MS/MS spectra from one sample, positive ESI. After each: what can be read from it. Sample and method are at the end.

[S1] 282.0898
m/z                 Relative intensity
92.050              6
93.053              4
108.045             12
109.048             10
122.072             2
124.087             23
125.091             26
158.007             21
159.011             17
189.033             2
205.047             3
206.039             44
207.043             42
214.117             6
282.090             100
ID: Small ions: 124.087 C6H10N3+, 92.050 C6H6N+. No formula scored well. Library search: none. RT 173 s.

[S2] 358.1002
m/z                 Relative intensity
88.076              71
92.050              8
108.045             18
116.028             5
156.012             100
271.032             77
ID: Small ions: 108.045 C6H6NO+, 92.050 C6H6N+, 88.076 C4H10NO+. Ranked ion formulas (unconfirmed): C12H24NO7S2+ (73% of fragment height). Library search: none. RT 190 s.

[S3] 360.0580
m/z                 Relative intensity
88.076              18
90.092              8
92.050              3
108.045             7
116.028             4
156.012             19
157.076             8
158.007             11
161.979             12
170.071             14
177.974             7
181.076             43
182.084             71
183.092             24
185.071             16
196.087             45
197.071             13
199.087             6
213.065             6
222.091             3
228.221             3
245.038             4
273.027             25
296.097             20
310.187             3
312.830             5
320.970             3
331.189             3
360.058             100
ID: Small ions: 157.076 C10H9N2+, 108.045 C6H6NO+, 90.092 C4H12NO+, 88.076 C4H10NO+. Ranked ion formulas (unconfirmed): C15H14N5O2S2+ (97% of fragment height). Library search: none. RT 192 s.

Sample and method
MS platform: Q Exactive
Preparation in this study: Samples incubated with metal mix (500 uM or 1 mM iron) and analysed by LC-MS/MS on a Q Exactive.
Run type: pooled QC
Study: 10142020 Fe binding compounds
Tags: psychotria insularum, leaf extract, iron-binding, flavonol glycosides
